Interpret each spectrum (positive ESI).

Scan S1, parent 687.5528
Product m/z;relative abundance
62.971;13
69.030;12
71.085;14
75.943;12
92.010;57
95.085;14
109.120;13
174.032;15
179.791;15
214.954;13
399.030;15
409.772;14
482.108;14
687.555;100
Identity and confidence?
The ion is C41H76NaO6+. Another ion of the same compound would help confirm this. RT = 1362 s Energy setting: 30.

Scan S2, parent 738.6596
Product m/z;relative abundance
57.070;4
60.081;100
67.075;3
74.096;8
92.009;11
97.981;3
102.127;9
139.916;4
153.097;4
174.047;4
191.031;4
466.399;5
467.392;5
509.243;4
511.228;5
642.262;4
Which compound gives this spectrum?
Ion formula probably C45H88NO6+. A better scan would help confirm this. (p = 0.71). RT = 1369 s Energy setting: 30.

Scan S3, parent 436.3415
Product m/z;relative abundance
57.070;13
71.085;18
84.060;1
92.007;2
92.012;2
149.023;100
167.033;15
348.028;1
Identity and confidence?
Likely formula C26H42O4 ([M+NH4]+, ion C26H46NO4+). Class: Benzene and substituted derivatives. (p = 0.93). RT = 1362 s Energy setting: 30.
Ranked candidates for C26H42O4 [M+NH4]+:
- Dinonyl phthalate, CCCCCCCCCOC(=O)c1ccccc1C(=O)OCCCCCCCCC: 0.11
- Octyl decyl phthalate, CCCCCCCCCCOC(=O)c1ccccc1C(=O)OCCCCCCCC: 0.05
- 1-O-heptyl 2-O-undecyl benzene-1,2-dicarboxylate, CCCCCCCCCCCOC(=O)c1ccccc1C(=O)OCCCCCCC: 0.04
- bis(2-ethylheptyl) benzene-1,2-dicarboxylate, CCCCCC(CC)COC(=O)c1ccccc1C(=O)OCC(CC)CCCCC: 0.03
- none of these: 0.77
Fragment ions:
- 57.070 = C4H9+
- 71.085 = C5H11+
- 149.023 = C8H5O3+
- 167.033 = C8H7O4+

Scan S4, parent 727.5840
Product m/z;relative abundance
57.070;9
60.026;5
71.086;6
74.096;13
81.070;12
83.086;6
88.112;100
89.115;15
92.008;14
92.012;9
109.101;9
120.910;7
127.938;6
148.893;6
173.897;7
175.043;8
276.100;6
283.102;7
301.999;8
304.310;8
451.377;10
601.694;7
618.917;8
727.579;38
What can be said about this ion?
The ion is C44H80NaO6+. Another ion of the same compound would help confirm this. Some main peaks are unassigned, so the spectrum may be mixed. RT = 1362 s Energy setting: 30.

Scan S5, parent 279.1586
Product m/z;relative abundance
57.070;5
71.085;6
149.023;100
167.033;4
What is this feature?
[M+H]+ of C16H22O4; best candidate, uncertain: MEHP, CCCCC(CC)COC(=O)c1ccccc1C(=O)O. Class: Benzene and substituted derivatives. (p = 0.66). RT = 1368 s Energy setting: 30.
Ranked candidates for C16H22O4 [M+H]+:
- MEHP, CCCCC(CC)COC(=O)c1ccccc1C(=O)O: 0.66
- Octyl hydrogen phthalate, CCCCCCCCOC(=O)c1ccccc1C(=O)O: 0.04
- none of these: 0.30
Fragment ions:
- 57.070 = C4H9+
- 71.085 = C5H11+
- 149.023 = C8H5O3+

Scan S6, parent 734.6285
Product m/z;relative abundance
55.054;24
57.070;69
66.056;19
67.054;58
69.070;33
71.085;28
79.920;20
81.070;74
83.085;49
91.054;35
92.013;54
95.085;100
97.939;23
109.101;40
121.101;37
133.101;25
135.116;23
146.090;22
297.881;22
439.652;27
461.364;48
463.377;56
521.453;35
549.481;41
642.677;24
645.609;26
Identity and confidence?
Ion formula probably C45H84NO6+. (p = 0.61). RT = 1364 s Energy setting: 30.
Fragment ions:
- 55.054 = C4H7+
- 57.070 = C4H9+
- 67.054 = C5H7+
- 69.070 = C5H9+
- 71.085 = C5H11+
- 81.070 = C6H9+
- 83.085 = C6H11+
- 91.054 = C7H7+
- 95.085 = C7H11+
- 109.101 = C8H13+
- 121.101 = C9H13+
- 133.101 = C10H13+
- 135.116 = C10H15+
- 463.377 = C29H51O4+
- 521.453 = C33H61O4+

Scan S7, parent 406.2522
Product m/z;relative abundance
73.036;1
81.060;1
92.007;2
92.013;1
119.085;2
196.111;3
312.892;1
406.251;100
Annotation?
The ion is C30H32N+. A better scan would help confirm this. RT = 1367 s Energy setting: 30.

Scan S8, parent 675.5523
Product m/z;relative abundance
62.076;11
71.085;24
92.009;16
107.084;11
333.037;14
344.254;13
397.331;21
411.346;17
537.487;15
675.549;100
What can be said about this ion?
Ion formula probably C40H76NaO6+. A better scan would help confirm this. (p = 0.73). RT = 1366 s Energy setting: 30.
Fragment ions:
- 71.085 = C5H11+
- 397.331 = C24H45O4+
- 411.346 = C25H47O4+
- 537.487 = C34H65O4+
- 675.549 = C40H76NaO6+ precursor

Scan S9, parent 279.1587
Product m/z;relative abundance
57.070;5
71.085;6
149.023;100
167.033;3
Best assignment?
[M+H]+ of C16H22O4; best candidate, uncertain: MEHP, CCCCC(CC)COC(=O)c1ccccc1C(=O)O. Class: Benzene and substituted derivatives. (p = 0.66). RT = 1361 s Energy setting: 30.
Ranked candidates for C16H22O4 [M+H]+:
- MEHP, CCCCC(CC)COC(=O)c1ccccc1C(=O)O: 0.66
- Octyl hydrogen phthalate, CCCCCCCCOC(=O)c1ccccc1C(=O)O: 0.04
- none of these: 0.30
Fragment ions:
- 57.070 = C4H9+
- 71.085 = C5H11+
- 149.023 = C8H5O3+

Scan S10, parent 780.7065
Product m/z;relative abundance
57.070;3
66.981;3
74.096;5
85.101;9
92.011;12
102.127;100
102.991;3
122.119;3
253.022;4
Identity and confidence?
Low-mass fragments fit 102.127 C6H16N+, 85.101 C6H13+. RT = 1363 s Energy setting: 30.

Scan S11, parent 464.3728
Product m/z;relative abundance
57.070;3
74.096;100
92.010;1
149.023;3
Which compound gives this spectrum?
Ion formula probably C28H50NO4+. (p = 0.78). RT = 1368 s Energy setting: 30.
Fragment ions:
- 74.096 = C4H12N+

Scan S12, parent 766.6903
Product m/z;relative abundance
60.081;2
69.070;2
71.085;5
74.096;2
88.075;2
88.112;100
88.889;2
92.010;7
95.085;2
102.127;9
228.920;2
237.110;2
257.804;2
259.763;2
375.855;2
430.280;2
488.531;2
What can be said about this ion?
Ion formula probably C47H92NO6+. (p = 0.53). RT = 1366 s Energy setting: 30.
Fragment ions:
- 71.085 = C5H11+

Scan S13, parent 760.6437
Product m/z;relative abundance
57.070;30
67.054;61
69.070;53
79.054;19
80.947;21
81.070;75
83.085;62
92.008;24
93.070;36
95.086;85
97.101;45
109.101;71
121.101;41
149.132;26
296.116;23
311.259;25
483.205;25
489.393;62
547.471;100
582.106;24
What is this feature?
Ion formula probably C47H86NO6+. RT = 1366 s Energy setting: 30.
Fragment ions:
- 57.070 = C4H9+
- 67.054 = C5H7+
- 69.070 = C5H9+
- 79.054 = C6H7+
- 81.070 = C6H9+
- 83.085 = C6H11+
- 93.070 = C7H9+
- 95.086 = C7H11+
- 97.101 = C7H13+
- 109.101 = C8H13+
- 121.101 = C9H13+
- 149.132 = C11H17+
- 489.393 = C31H53O4+
- 547.471 = C35H63O4+

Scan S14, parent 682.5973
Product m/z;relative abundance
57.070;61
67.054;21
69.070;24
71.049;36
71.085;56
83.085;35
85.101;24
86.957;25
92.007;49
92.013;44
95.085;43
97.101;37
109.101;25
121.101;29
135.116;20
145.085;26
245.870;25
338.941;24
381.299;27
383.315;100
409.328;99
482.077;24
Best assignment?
Ion formula probably C41H80NO6+. Class: Glycerolipids. (p = 0.83). RT = 1368 s Energy setting: 30.
Fragment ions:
- 57.070 = C4H9+
- 67.054 = C5H7+
- 69.070 = C5H9+
- 71.049 = C4H7O+
- 71.085 = C5H11+
- 83.085 = C6H11+
- 85.101 = C6H13+
- 95.085 = C7H11+
- 97.101 = C7H13+
- 109.101 = C8H13+
- 121.101 = C9H13+
- 135.116 = C10H15+
- 381.299 = C23H41O4+
- 383.315 = C23H43O4+

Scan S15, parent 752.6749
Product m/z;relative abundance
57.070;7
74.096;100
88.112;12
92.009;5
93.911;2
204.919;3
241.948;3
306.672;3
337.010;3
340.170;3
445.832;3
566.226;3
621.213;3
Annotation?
Ion formula probably C46H90NO6+. (p = 0.52). RT = 1367 s Energy setting: 30.
Fragment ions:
- 57.070 = C4H9+

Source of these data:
Organism: Mus musculus
Instrument: Thermo Q Exactive Orbitrap
Treatment: even-chain fatty acid mix (FA 16:0, FA 16:1(9Z))
Material: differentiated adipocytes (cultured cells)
Dose: 100 uM
Genotype: wild type
Time: 96 h
Strain: 3T3-L1
Study: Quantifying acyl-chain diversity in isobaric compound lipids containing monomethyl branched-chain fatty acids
